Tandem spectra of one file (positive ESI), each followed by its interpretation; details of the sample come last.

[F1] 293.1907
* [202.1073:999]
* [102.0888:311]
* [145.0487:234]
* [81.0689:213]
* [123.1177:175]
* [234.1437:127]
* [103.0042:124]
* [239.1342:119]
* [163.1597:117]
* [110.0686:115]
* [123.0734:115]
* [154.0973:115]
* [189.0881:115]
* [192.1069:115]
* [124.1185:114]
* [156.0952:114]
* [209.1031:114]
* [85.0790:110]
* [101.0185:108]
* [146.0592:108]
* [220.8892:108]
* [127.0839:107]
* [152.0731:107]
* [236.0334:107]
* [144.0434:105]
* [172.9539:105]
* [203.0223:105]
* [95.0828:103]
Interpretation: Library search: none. No confident formula. Fragments with one fitting formula: 123.1177 C9H15+. Retention 186 s.

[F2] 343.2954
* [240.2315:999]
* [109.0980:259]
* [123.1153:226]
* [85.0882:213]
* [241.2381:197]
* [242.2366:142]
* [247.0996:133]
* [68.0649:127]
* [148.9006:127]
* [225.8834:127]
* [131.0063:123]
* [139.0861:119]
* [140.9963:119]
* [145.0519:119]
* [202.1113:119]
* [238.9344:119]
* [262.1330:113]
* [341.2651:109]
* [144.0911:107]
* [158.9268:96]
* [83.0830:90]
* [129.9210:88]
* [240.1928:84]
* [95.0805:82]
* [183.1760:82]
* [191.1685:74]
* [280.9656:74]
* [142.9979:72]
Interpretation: Ion formula C19H39N2O3+; adduct and structure open. Retention 325 s.

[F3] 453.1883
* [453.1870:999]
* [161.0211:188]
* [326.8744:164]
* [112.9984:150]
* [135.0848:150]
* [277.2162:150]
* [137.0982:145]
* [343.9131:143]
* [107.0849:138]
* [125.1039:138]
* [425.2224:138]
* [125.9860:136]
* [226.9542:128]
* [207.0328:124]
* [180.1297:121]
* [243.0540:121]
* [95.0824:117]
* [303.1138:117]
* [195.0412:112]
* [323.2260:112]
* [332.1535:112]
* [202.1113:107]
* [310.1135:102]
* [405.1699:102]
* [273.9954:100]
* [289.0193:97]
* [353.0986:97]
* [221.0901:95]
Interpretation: Ion formula probably C24H30NaO7+. A better scan would help confirm this. Retention 348 s.

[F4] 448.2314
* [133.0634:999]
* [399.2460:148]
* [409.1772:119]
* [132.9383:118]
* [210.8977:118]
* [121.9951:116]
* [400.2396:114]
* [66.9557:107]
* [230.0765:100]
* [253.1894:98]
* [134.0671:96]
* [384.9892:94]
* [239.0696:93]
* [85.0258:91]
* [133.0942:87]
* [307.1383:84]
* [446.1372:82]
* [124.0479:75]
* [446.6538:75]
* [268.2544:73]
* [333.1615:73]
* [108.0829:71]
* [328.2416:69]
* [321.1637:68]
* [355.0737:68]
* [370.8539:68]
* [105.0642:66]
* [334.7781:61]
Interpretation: Ion formula probably C24H34NO7+. A better scan would help confirm this. Retention 362 s.

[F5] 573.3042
* [313.2742:999] C19H37O3+
* [314.2793:188]
* [155.0107:176] C3H8O5P+
* [239.2341:120]
* [521.5135:95]
* [109.0316:91]
* [305.2009:89]
* [123.0403:83]
* [365.2670:83] C22H37O4+
* [197.0676:82]
* [317.0596:81]
* [373.2196:81] C19H33O7+
* [123.1197:78]
* [282.2733:75]
* [271.0912:74]
* [507.1866:73]
* [345.0027:70]
* [367.1461:69]
* [98.9846:67] H4O4P+
* [270.1690:67]
* [173.0140:66]
* [261.0367:66] C6H14O9P+
* [393.2354:66]
* [439.1488:66]
* [320.2951:65]
* [525.2654:65]
* [85.1139:63]
* [307.2150:63]
Interpretation: Probably LPI 16:0, C25H49O12P, as [M+H]+. Confidence 0.75. Retention 387 s.

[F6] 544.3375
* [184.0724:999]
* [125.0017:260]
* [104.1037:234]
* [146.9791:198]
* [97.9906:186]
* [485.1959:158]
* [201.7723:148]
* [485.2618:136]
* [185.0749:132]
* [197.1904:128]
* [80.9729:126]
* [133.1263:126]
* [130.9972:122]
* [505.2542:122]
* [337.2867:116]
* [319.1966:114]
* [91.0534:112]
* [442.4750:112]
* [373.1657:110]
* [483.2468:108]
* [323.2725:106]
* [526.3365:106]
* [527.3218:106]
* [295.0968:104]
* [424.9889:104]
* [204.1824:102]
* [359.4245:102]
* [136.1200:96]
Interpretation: Ion formula probably C28H51NO7P+. Retention 391 s.

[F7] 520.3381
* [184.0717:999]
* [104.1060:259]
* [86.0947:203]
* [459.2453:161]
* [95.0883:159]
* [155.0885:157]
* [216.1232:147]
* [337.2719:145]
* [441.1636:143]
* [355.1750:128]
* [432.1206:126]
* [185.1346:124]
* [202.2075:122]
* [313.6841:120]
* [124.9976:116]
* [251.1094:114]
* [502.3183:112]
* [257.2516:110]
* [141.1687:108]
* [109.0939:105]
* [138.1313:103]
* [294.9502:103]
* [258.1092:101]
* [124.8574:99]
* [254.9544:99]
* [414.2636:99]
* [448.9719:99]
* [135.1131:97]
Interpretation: Probably LPC 18:2, C26H50NO7P, as [M+H]+. Retention 397 s.

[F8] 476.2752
* [433.2325:999] C19H39NaO7P+ (loss of C2H5N)
* [313.2734:412] C19H37O3+
* [195.0040:284]
* [120.9664:222]
* [434.2391:202]
* [435.2404:202]
* [415.2238:168] C19H37NaO6P+ (loss of C2H7NO)
* [133.9716:154]
* [84.0899:138]
* [182.0933:138]
* [119.0859:132] C9H11+
* [314.2707:132] C18H36NO3+
* [203.1554:128]
* [103.0405:124]
* [173.1264:124]
* [270.9209:120]
* [293.0820:112]
* [147.1158:110]
* [283.0686:110]
* [109.0979:108]
* [140.1054:108] C6H15NNaO+
* [178.9976:106]
* [164.0547:104]
* [265.1832:102]
* [112.9983:100]
* [408.8192:96]
* [473.2836:96]
* [140.0725:90]
Interpretation: Probably LPE 16:0, C21H44NO7P, as [M+Na]+. Confidence 0.82. Retention 401 s.

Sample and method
Instrument: maXis
Run type: blank
Project: CF Strains ASM Media
